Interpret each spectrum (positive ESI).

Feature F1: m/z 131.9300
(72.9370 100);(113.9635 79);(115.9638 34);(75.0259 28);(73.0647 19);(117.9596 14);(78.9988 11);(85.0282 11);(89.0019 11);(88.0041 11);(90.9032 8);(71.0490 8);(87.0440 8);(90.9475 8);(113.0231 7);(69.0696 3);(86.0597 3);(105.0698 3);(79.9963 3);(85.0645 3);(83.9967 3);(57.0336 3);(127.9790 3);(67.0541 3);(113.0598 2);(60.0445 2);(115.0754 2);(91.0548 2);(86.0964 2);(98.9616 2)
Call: Reads as inorganic or metal-containing ion. Estimated probability 0.80. It comes off at 2.1 min.

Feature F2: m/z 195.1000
(81.0334 100) = C5H5O+;(163.0749 38) = C10H11O2+;(109.0284 33) = C6H5O2+;(89.0595 27);(177.0907 20) = C11H13O2+;(133.0858 11);(113.9635 11);(154.9665 8);(195.1015 7) = C11H15O3+ precursor;(163.0386 7);(135.9261 7);(177.0546 6);(109.9583 6);(135.0439 6) = C8H7O2+;(113.9400 6);(177.1635 5);(141.0546 5) = C7H9O3+;(69.0333 5) = C4H5O+;(82.0364 5);(75.0438 4) = C3H7O2+;(126.9717 4);(85.0282 4);(127.0391 4);(113.0593 2);(85.9451 2);(119.0855 2);(121.0646 2);(164.0790 2);(153.9483 2);(161.0960 2)
Call: Likely formula C11H14O3 ([M+H]+, ion C11H15O3+). Estimated probability 0.80. It comes off at 1.9 min.

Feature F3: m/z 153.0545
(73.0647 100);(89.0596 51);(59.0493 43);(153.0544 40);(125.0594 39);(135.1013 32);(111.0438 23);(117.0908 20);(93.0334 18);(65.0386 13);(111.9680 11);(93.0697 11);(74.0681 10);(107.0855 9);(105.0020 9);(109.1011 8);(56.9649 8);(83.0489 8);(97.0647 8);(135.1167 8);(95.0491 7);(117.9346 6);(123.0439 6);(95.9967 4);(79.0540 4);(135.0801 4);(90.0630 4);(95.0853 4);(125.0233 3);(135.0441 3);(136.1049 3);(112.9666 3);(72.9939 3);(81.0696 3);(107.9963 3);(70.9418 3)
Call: Ion formula C8H9O3+; adduct and structure open. Possibly formed in the source. It comes off at 1.9 min.

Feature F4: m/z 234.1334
(217.1067 100) = C10H17O5+;(173.0806 54) = C8H13O4+;(155.0699 40) = C8H11O3+;(111.0439 21) = C6H7O2+;(189.0208 15);(115.9640 10);(207.0310 10);(187.0049 9);(116.9628 9);(199.0969 7) = C10H15O4+;(130.9788 7);(101.0595 7) = C5H9O2+;(100.1118 6);(83.0488 6) = C5H7O+;(218.1113 5);(205.0154 5);(156.9805 5);(144.9944 3);(163.0045 3);(156.0735 3);(115.9558 3);(161.9605 3);(179.1069 2);(170.0801 2);(130.0496 2);(99.0440 2);(101.0231 2);(55.0544 2);(72.9371 2)
Call: [M+NH4]+ of C10H16O5, probably Lactone G (AA-DEG), O=C1CCCCC(=O)OCCOCCO1. Estimated probability 0.81. It comes off at 1.9 min.
Ranked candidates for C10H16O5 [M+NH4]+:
81% Lactone G (AA-DEG), O=C1CCCCC(=O)OCCOCCO1
19% none of these

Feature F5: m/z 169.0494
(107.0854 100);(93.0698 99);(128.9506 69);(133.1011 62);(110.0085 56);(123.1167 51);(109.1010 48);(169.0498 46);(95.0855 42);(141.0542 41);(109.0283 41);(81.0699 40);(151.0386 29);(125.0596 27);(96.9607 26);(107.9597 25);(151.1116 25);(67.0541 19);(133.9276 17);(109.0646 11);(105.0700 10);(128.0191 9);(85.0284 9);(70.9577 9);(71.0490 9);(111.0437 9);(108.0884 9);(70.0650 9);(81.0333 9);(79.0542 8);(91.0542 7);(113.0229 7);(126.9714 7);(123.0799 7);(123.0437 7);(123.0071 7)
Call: Likely formula C8H8O4 ([M+H]+, ion C8H9O4+). Some main peaks are unassigned, so the spectrum may be mixed. It comes off at 2.0 min.

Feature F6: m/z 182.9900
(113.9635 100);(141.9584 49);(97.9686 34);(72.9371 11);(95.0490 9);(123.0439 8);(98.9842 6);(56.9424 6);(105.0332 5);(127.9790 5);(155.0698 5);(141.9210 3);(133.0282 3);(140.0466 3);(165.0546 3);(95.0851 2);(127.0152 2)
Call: Reads as inorganic or metal-containing ion. Estimated probability 0.80. It comes off at 2.1 min.

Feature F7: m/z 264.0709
(200.0553 100) = C8H10NO5+;(182.0447 48) = C8H8NO4+;(154.0495 40) = C7H8NO3+;(191.0337 24);(177.0913 12);(246.0611 11) = C9H12NO7+;(121.9583 7);(250.8595 7);(64.0322 6);(136.0390 6) = C7H6NO2+;(248.0132 6);(192.0390 6);(246.1820 6);(178.9654 5);(165.0536 5)
Call: Ion formula probably C9H14NO8+. Estimated probability 0.79. It comes off at 1.9 min.

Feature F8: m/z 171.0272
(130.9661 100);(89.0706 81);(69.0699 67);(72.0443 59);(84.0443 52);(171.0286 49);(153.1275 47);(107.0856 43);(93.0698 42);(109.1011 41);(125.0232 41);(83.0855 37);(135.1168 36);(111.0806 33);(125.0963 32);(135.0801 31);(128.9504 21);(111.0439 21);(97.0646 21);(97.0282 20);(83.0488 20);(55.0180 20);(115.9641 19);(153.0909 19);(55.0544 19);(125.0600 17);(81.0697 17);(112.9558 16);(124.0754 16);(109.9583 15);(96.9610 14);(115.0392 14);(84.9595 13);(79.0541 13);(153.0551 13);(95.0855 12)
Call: Ion formula probably C5H8NaO5+. This ion alone may not settle the call. Some main peaks are unassigned, so the spectrum may be mixed. It comes off at 1.9 min.

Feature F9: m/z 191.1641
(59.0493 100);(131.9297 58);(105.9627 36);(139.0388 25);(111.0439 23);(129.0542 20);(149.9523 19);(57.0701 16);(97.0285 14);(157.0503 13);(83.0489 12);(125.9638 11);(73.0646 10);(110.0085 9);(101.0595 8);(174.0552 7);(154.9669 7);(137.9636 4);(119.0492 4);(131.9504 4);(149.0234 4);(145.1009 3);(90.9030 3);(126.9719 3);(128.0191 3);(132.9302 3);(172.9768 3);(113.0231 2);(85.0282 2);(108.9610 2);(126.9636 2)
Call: Likely formula C10H22O3 ([M+H]+, ion C10H23O3+). Some main peaks are unassigned, so the spectrum may be mixed. It comes off at 2.2 min.

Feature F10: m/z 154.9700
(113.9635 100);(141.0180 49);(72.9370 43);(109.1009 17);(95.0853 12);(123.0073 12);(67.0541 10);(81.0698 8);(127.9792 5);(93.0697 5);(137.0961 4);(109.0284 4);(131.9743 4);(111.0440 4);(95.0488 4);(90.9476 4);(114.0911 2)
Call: Reads as inorganic or metal-containing ion. Estimated probability 0.80. It comes off at 2.2 min.

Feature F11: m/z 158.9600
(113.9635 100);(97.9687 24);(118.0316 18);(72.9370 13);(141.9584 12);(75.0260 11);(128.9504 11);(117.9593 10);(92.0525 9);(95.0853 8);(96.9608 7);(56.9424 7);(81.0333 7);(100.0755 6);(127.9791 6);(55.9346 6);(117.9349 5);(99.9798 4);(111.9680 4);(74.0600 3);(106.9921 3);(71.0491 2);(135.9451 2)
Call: Reads as inorganic or metal-containing ion. Estimated probability 0.80. It comes off at 2.1 min.

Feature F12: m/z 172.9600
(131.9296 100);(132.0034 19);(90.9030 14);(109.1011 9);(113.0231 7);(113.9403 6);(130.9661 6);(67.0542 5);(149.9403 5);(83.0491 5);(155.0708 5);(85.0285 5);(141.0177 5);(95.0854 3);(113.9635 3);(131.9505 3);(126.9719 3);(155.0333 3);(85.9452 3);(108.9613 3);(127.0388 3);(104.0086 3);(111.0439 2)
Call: Reads as inorganic or metal-containing ion. Estimated probability 0.80. It comes off at 2.1 min.

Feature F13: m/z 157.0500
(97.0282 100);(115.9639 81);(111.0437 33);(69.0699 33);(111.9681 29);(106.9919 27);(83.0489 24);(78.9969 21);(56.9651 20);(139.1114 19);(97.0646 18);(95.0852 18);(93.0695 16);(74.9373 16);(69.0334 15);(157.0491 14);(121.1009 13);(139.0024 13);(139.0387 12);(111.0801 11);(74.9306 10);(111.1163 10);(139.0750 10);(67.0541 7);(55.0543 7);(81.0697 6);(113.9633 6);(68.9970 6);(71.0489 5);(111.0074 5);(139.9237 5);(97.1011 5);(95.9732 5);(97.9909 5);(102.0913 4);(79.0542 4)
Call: Likely formula C7H8O4 ([M+H]+, ion C7H9O4+). It comes off at 2.1 min.

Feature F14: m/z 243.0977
(127.0500 100) = C5H7N2O2+;(156.9805 44);(174.9912 16);(115.9637 8);(99.0439 5) = C5H7O2+;(136.9993 5);(117.0543 4) = C5H9O3+;(179.0710 3);(123.0436 3);(57.0700 3);(115.0041 3);(73.0281 3);(151.0387 3);(71.0490 3);(125.9538 2);(201.9558 2);(113.9634 2);(137.0598 2);(181.9894 2);(101.0229 2);(97.0288 2);(108.0772 2);(80.0015 2)
Call: Likely formula C10H14N2O5 ([M+H]+, ion C10H15N2O5+). Estimated probability 0.89. It comes off at 1.9 min.
Ranked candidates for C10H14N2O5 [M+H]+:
32% Thymidine, Cc1cn(C2CC(O)C(CO)O2)c(=O)[nH]c1=O
4% Cn1c(=O)ccn(C2CC(O)C(CO)O2)c1=O
4% 5-Methyl-3-deoxyuridine, Cc1cn(C2OC(CO)CC2O)c(=O)[nH]c1=O
60% none of these

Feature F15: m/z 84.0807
(84.0805 100) = C5H10N+ precursor;(56.0496 38) = C3H6N+;(55.0544 20) = C4H7+;(67.0543 19) = C5H7+
Call: Likely formula C5H9N ([M+H]+, ion C5H10N+). Estimated probability 0.84. It comes off at 1.9 min.
Ranked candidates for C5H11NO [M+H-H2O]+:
19% Prolinol, OCC1CCCN1
81% none of these

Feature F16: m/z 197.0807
(137.0596 100) = C8H9O2+;(109.0646 26) = C7H9O+;(151.0389 26);(165.0547 21);(133.0282 15);(91.0540 11) = C7H7+;(197.0800 10) = C8H14NaO4+ precursor;(81.0696 8) = C6H9+;(95.0490 8) = C6H7O+;(125.0598 7) = C7H9O2+;(95.0854 6) = C7H11+;(113.9637 6);(179.0697 6) = C8H12NaO3+;(164.0780 6);(138.0628 6);(119.0489 6) = C8H7O+;(113.9401 4);(147.0434 4);(73.0281 4);(82.0368 3);(79.0541 3);(85.9451 3);(105.0335 3);(81.0334 3);(155.9743 3);(108.9612 2);(67.0541 2);(126.9721 2);(56.9648 2);(137.9224 2);(94.9653 2);(178.9938 2);(115.9643 2);(85.0284 2)
Call: Ion formula probably C8H14NaO4+. Estimated probability 0.50. It comes off at 2.3 min.
Ranked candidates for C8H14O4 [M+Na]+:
16% Suberic acid, O=C(O)CCCCCCC(=O)O
84% none of these

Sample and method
Listed for the study as a whole: Bacteria, Fungi
Mass spectrometer: Q Exactive Plus
This injection: extract: 50% methanol soak; method: reverse phase LC-MS/MS, Q Exactive Plus; material: wood shavings extract
Project: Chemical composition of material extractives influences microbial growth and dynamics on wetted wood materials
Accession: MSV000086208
